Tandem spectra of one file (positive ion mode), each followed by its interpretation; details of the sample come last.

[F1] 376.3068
65.8821: I = 21
89.0603: I = 23
95.0862: I = 28 C7H11+
107.0861: I = 14 C8H11+
109.1018: I = 26 C8H13+
121.1018: I = 15
135.1172: I = 70
151.0969: I = 28 C6H15O4+
159.0655: I = 100 C7H11O4+
164.9207: I = 26
183.1750: I = 14 C12H23O+
191.1800: I = 19 C14H23+
222.8799: I = 14
299.2223: I = 59 C17H31O4+ (loss of C3H11NO)
Call: Best ion formula, uncertain: C20H42NO5+. Elutes at 195 s. Collision energy 27.5.

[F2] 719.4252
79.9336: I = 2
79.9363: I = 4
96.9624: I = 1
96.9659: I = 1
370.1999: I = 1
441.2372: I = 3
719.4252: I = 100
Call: Best ion formula, uncertain: C40H60N2NaO8+. This ion alone may not settle the call. Elutes at 198 s. Collision energy 27.5.

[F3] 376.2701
89.0604: I = 16 C4H9O2+
95.0862: I = 33 C7H11+
96.9622: I = 15
96.9658: I = 20
107.0861: I = 20 C8H11+
109.1016: I = 20 C8H13+
121.1015: I = 13
135.1171: I = 69
151.0968: I = 27 C6H15O4+
159.0655: I = 100 C7H11O4+
164.9210: I = 26
191.1799: I = 15 C14H23+
222.8798: I = 20
299.2217: I = 46
Call: Best ion formula, uncertain: C19H38NO6+. The spectrum may be mixed. Elutes at 197 s. Collision energy 27.5.

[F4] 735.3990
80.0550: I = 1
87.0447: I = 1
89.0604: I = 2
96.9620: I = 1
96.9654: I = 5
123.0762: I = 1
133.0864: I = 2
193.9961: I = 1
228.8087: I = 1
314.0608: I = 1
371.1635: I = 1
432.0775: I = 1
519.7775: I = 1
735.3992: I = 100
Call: Best ion formula, uncertain: C40H60KN2O8+. This ion alone may not settle the call. Elutes at 199 s. Collision energy 27.5.

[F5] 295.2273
57.0708: I = 25 C4H9+
59.0500: I = 21 C3H7O+
71.0864: I = 20 C5H11+
81.0706: I = 23 C6H9+
83.0863: I = 24 C6H11+
90.9772: I = 30
95.0862: I = 23 C7H11+
96.9224: I = 19
109.0653: I = 26 C7H9O+
137.0600: I = 43 C8H9O2+
164.9209: I = 100
167.1434: I = 29 C11H19O+
277.2170: I = 39 C18H29O2+ (loss of H2O)
295.2273: I = 22 C18H31O3+ (precursor)
Call: Ion C18H31O3+, likely [M+H]+ of C18H30O3; structure open. Elutes at 197 s. Collision energy 27.5.

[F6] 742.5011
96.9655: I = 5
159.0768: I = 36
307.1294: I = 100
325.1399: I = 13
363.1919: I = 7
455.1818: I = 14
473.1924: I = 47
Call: By mass alone: 159.0768 C6H11N2O3+. Tentative formulas, best first: C42H68N3O8+ 0.27. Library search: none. Elutes at 199 s. Collision energy 27.5.

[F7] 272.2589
57.0708: I = 4 C4H9+
58.0660: I = 8 C3H8N+
62.0609: I = 1 C2H8NO+
71.0864: I = 3 C5H11+
81.0706: I = 1 C6H9+
83.0862: I = 1 C6H11+
85.1018: I = 2 C6H13+
96.9641: I = 3
104.0712: I = 18 C4H10NO2+
272.2589: I = 100 C16H34NO2+ (precursor)
Call: [M+H]+ of C16H33NO2; a weak lead is 2-(Dodecyldimethylammonio)acetate, CCCCCCCCCCCC[N+](C)(C)CC(=O)[O-] or something close to it. Elutes at 196 s. Collision energy 27.5.
Ranked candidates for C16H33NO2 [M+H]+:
  2-(Dodecyldimethylammonio)acetate, CCCCCCCCCCCC[N+](C)(C)CC(=O)[O-]: 68%
  other: 32%

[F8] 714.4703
141.0661: I = 6 C6H9N2O2+
159.0768: I = 44 C6H11N2O3+
307.1293: I = 100 C15H19N2O5+
325.1399: I = 14 C15H21N2O6+
363.1920: I = 11 C19H27N2O5+
455.1824: I = 12
473.1928: I = 35 C24H29N2O8+
Call: [M+NH4]+ of C40H60N2O8, probably Antioxidant 697, CC(C)(C)c1cc(CCC(=O)OCCNC(=O)C(=O)NCCOC(=O)CCc2cc(C(C)(C)C)c(O)c(C(C)(C)C)c2)cc(C(C)(C)C)c1O. Elutes at 196 s. Collision energy 27.5.
Ranked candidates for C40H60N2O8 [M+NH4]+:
  Antioxidant 697, CC(C)(C)c1cc(CCC(=O)OCCNC(=O)C(=O)NCCOC(=O)CCc2cc(C(C)(C)C)c(O)c(C(C)(C)C)c2)cc(C(C)(C)C)c1O: 84%
  other: 16%

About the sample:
Species: Homo sapiens
MS platform: Thermo Q Exactive Orbitrap
Run details: extract: hexane phase (neutral lipids); material: adipose tissue; clinical group: healthy; sample source: Abdominal WAT; extraction phase: HEX; chromatography: Reversed phase; Thermo Accucore C18 (150 x 2.1mm,2.6um)
Data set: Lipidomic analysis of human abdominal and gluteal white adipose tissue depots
